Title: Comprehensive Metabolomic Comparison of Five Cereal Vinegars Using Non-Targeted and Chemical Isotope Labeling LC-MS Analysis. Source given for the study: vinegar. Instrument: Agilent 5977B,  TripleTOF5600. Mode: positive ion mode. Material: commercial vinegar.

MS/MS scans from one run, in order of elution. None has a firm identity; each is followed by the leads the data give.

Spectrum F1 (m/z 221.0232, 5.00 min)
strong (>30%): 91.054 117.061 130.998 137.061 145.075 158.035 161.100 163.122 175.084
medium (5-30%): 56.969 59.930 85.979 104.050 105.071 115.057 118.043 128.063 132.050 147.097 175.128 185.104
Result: Best ion formula, uncertain: C9H10NaO3S+. This ion alone may not settle the call. Some main peaks are unassigned, so the spectrum may be mixed.

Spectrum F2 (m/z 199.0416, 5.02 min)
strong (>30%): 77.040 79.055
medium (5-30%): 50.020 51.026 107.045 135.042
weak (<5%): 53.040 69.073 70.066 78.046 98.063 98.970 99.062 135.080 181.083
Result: Best ion formula, uncertain: C9H11O3S+. The call may need more than this one scan. Some main peaks are unassigned, so the spectrum may be mixed.

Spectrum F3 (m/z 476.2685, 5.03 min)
strong (>30%): 86.098 [C5H12N+] 284.198 [C14H26N3O3+] 306.163 371.231 [C17H31N4O5+] 476.271 [C20H38N5O8+ (precursor)]
medium (5-30%): 106.048 143.124 157.062 171.105 [C12H13N+•] 173.127 175.068 186.110 193.078 196.104 201.083 201.121 232.097 [C13H14NO3+] 239.180 254.098 258.146 279.122 284.216 345.178 [C14H25N4O6+] 353.215 353.234 363.202 430.151 458.117 458.156 458.256
weak (<5%): 102.050 120.082 239.164 [C14H23O3+] 283.138 311.071 343.224 [C17H31N2O5+]
Result: Best ion formula, uncertain: C20H38N5O8+. Confidence 0.57.
Structure candidates for C20H37N5O8 [M+H]+, most likely first: CCC(C)C(N)C(=O)NC(CC(C)C)C(=O)NCC(=O)NC(CO)C(=O)NC(CO)C(=O)O: 13%; CCC(C)C(NC(=O)CNC(=O)C(N)CC(C)C)C(=O)NC(CO)C(=O)NC(CO)C(=O)O (in silico): 5%; CCC(C)C(N)C(=O)NCC(=O)NC(CC(C)C)C(=O)NC(CO)C(=O)NC(CO)C(=O)O (in silico): 3%; none of these: 79%

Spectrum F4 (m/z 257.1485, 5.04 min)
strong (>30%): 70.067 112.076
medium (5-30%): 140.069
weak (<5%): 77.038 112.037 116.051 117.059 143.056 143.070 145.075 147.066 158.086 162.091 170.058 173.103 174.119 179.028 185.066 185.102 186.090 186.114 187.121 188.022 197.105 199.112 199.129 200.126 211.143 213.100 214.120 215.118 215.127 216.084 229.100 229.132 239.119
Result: Best ion formula, uncertain: C12H21N2O4+.

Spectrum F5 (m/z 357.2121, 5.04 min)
strong (>30%): 70.067 144.102 [C7H14NO2+] 224.092 [C11H14NO4+]
medium (5-30%): 71.091 72.081 [C4H10N+] 86.099 125.069 129.066 [C5H9N2O2+] 135.046 137.024 [C7H5O3+] 153.073 155.084 168.070 169.094 173.093 [C7H13N2O3+] 177.062 [C4H9N4O4+] 196.060 [C9H10NO4+] 199.103 [C4H15N4O5+] 214.119 [C9H16N3O3+] 223.098 [C12H15O4+] 225.046 226.084 230.124 241.114 258.145 [C11H20N3O4+ loss of C5H9NO] 312.190
weak (<5%): 117.076 122.059 127.038 [C6H7O3+] 127.090 146.056 [C4H8N3O3+] 164.982 180.079 196.098 [C10H14NO3+] 254.162 283.101
Result: Ion C16H29N4O5+, likely [M+H]+ of C16H28N4O5; structure open. Confidence 0.78.
Structure candidates for C16H28N4O5 [M+H]+, most likely first: CCOC(=O)C1CCCN1C(=O)C(CC(N)=O)NC(=O)C(N)C(C)C (in silico): 13%; CC(C)CC(NC(=O)CNC(=O)C1CCCN1C(=O)C(C)N)C(=O)O: 3%; none of these: 84%

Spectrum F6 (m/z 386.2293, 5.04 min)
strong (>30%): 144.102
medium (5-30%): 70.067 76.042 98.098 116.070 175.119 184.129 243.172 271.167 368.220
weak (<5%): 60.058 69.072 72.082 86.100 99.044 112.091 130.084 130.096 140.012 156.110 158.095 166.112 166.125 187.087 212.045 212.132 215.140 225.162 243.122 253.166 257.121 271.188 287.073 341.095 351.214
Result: Low-mass fragments fit 116.070 C5H10NO2+, 98.098 C6H12N+. Formula: undetermined. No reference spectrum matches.

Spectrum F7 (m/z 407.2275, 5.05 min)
strong (>30%): 86.096 [C5H12N+] 120.080 [C8H10N+] 130.051 [C5H8NO3+] 147.076 [C5H11N2O3+] 233.166 [C14H21N2O+] 260.160 [C11H22N3O4+]
medium (5-30%): 84.046 [C4H6NO+] 101.070 [C4H9N2O+] 261.162 297.051 407.221
weak (<5%): 77.046 91.056 93.071 101.076 102.057 103.051 103.058 136.106 141.090 144.060 152.104 161.081 164.136 170.046 188.142 208.093 214.052 216.138 242.153 243.133 261.149 264.143 270.143 297.062 389.139
Result: Tentatively Phe-Leu-Gln, CC(C)CC(NC(=O)C(N)Cc1ccccc1)C(=O)NC(CCC(N)=O)C(=O)O or a related isomer (C20H30N4O5, [M+H]+). Likely class: Polypeptides. Confidence 0.53.
Structure candidates for C20H30N4O5 [M+H]+, most likely first: Phe-Leu-Gln, CC(C)CC(NC(=O)C(N)Cc1ccccc1)C(=O)NC(CCC(N)=O)C(=O)O: 41%; Phe-Ile-Gln, CCC(C)C(NC(=O)C(N)Cc1ccccc1)C(=O)NC(CCC(N)=O)C(=O)O: 8%; none of these: 51%

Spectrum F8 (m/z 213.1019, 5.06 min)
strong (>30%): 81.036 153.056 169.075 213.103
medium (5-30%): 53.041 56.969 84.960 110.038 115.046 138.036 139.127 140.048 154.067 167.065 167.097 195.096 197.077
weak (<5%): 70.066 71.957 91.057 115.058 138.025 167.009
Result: Best ion formula, uncertain: C13H13N2O+. This ion alone may not settle the call.

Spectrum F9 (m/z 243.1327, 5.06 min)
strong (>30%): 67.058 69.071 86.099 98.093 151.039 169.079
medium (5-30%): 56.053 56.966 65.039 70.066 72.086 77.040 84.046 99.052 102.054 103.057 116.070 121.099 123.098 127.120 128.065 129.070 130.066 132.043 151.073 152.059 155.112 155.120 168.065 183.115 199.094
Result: Low-mass fragments fit 116.070 C5H10NO2+, 102.054 C4H8NO2+, 70.066 C4H8N+, 65.039 C5H5+. Formula: undetermined. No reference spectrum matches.

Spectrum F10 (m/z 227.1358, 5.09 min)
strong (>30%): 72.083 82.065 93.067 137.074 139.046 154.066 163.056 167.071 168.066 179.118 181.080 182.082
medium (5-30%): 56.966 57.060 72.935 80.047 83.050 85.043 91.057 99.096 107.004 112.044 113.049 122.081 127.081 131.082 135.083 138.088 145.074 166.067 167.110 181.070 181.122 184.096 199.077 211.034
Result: Low-mass fragments fit 122.081 C4H12NO3+. Formula: undetermined. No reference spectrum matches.

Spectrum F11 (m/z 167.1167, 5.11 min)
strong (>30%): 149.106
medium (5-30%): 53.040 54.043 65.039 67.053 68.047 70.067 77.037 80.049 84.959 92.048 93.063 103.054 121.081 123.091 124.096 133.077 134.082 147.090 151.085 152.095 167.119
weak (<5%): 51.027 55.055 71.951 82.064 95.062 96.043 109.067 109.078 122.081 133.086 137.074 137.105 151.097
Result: Ion C9H15N2O+, likely [M+H]+ of C9H14N2O; structure open.

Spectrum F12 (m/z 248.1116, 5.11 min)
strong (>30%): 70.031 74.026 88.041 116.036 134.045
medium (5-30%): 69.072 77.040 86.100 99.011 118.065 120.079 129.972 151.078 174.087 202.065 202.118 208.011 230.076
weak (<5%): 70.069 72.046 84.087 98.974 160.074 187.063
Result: Ion formula C10H18NO6+; adduct and structure open. A better scan would help confirm this. Some main peaks are unassigned, so the spectrum may be mixed.

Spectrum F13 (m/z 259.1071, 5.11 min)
strong (>30%): 120.082 [C8H10N+] 211.083
medium (5-30%): 77.040 84.046 [C4H6NO+] 86.062 91.056 98.059 103.054 [C8H7+] 125.096 128.081 130.063 131.002 154.125 167.060 [C11H7N2+ loss of C3H8O3] 168.078 169.077 [C11H9N2+ loss of C3H6O3] 173.110 181.074 182.085 [C12H10N2+•] 183.090 185.113 186.092 [C12H12NO+ loss of C2H3NO2] 195.089 199.125 200.128 223.092 231.116 259.109 [C14H15N2O3+ (precursor)]
weak (<5%): 56.053 72.084 118.072 128.054 157.086 174.089 193.067 213.094
Result: Ion C14H15N2O3+, likely [M+H]+ of C14H14N2O3; structure open. Likely class: Carboxylic acids and derivatives. Confidence 0.83.

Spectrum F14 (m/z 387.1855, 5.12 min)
strong (>30%): 86.098 [C5H12N+] 132.102 [C6H14NO2+] 143.119 [C7H15N2O+] 144.100 181.061 [C8H9N2O3+] 369.173
medium (5-30%): 60.048 70.067 74.062 84.046 98.061 [C5H8NO+] 98.099 116.071 [C5H10NO2+] 117.071 [C9H9+] 126.055 [C6H8NO2+] 136.038 145.102 155.081 [C7H11N2O2+] 171.074 171.110 189.124 [C8H17N2O3+] 197.124 [C5H17N4O4+] 199.066 213.122 228.100 229.153 244.175 254.129 [C15H16N3O+] 254.156
weak (<5%): 69.070 108.049 130.082 153.058 154.057 210.088 [C9H12N3O3+] 230.160
Result: Ion C16H27N4O7+, likely [M+H]+ of C16H26N4O7; structure open. Confidence 0.82.

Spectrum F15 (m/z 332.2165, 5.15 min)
strong (>30%): 173.129 [C8H17N2O2+]
medium (5-30%): 56.053 72.083 74.061 86.098 101.072 [C4H9N2O+] 128.107 [C7H14NO+] 201.124 [C9H17N2O3+]
weak (<5%): 55.058 58.067 73.041 84.048 100.114 108.079 110.098 [C7H12N+] 112.078 112.113 116.072 129.101 132.103 138.090 155.110 155.127 156.073 170.098 231.168
Result: Ion C15H30N3O5+, likely [M+H]+ of C15H29N3O5; structure open. A better scan would help confirm this. Confidence 0.93.
Structure candidates for C15H29N3O5 [M+H]+, most likely first: Thr-Val-Leu, CC(C)CC(NC(=O)C(NC(=O)C(N)C(C)O)C(C)C)C(=O)O: 18%; Thr-Val-Ile, CCC(C)C(NC(=O)C(NC(=O)C(N)C(C)O)C(C)C)C(=O)O: 13%; none of these: 69%

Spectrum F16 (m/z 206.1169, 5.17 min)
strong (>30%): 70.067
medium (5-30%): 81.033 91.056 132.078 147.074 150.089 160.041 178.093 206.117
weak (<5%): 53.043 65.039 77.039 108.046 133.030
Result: Best ion formula, uncertain: C12H16NO2+. This ion alone may not settle the call. Some main peaks are unassigned, so the spectrum may be mixed.
